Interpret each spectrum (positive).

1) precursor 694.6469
677.6518 35
676.5980 51
659.7114 11
397.3708 999 C28H47N+•
327.1882 626
311.3637 33
285.1777 12
Assignment: Ion formula probably C47H84NO2+. Confidence 0.58. Observed at 28.5 min.

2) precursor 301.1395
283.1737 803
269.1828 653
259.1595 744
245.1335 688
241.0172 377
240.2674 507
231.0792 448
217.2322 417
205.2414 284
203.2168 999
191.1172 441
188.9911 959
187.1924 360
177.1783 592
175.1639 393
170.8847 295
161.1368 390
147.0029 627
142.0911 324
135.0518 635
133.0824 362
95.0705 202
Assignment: Ion formula probably C16H22NaO4+. A better scan would help confirm this. Observed at 28.5 min.

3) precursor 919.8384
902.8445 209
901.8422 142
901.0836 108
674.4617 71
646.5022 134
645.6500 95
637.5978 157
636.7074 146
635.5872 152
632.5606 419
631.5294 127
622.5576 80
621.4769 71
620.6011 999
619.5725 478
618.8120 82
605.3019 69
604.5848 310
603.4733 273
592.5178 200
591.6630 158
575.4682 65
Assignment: The ion is C57H111N2O6+. This ion alone may not settle the call. Observed at 28.4 min.

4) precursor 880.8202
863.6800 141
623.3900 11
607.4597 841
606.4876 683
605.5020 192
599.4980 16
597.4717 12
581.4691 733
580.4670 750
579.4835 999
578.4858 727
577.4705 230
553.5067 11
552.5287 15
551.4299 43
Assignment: Ion formula probably C55H108NO6+. The selected precursor is its M+2 isotope peak. Observed at 28.3 min.

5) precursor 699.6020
699.6038 999 C47H80NaO2+ (precursor)
397.3820 128 C29H49+
303.2289 930 C18H32NaO2+
257.2263 10
243.2109 13
203.1796 13
175.1476 21
161.1322 44 C12H17+
149.1322 24
147.1167 34
135.1167 23
123.1169 11
121.1008 10
109.1010 15
95.0852 11
Assignment: Likely SE 29:1/18:2, CCCCCC=CCC=CCCCCCCCC(=O)OC1CCC2(C)C(=CCC3C2CCC2(C)C(C(C)CCC(CC)C(C)C)CCC32)C1 or a close isomer (C47H80O2, [M+Na]+). Class: Steroids and steroid derivatives. Confidence 0.80. Observed at 28.6 min.
Structure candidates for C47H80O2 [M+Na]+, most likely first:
SE 29:1/18:2, CCCCCC=CCC=CCCCCCCCC(=O)OC1CCC2(C)C(=CCC3C2CCC2(C)C(C(C)CCC(CC)C(C)C)CCC32)C1, p=80%
other, p=20%

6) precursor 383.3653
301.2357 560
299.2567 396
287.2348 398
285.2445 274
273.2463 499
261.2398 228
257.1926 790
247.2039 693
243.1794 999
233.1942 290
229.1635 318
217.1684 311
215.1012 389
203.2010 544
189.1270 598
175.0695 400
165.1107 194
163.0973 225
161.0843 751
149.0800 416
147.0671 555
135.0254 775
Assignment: The ion is C28H47+. A better scan would help confirm this. Some main peaks are unassigned, so the spectrum may be mixed. Observed at 28.4 min.

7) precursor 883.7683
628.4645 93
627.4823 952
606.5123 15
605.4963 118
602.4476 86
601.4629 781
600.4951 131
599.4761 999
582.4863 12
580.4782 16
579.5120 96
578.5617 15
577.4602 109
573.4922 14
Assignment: The ion is C55H104NaO6+. A better scan would help confirm this. Some main peaks are unassigned, so the spectrum may be mixed. Observed at 28.4 min.

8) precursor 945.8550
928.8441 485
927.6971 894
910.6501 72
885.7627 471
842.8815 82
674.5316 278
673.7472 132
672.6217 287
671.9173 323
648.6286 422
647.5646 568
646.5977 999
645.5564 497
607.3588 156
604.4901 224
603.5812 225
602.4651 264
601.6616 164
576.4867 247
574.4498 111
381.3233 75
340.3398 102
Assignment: Ion formula probably C59H113N2O6+. This ion alone may not settle the call. Observed at 28.3 min.

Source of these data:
Organism: Homo sapiens
Mass spectrometer: LTQ Velos ETD
Clinical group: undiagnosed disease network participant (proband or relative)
Method: LC-MS/MS lipidomics positive mode
Material: blood plasma
Project: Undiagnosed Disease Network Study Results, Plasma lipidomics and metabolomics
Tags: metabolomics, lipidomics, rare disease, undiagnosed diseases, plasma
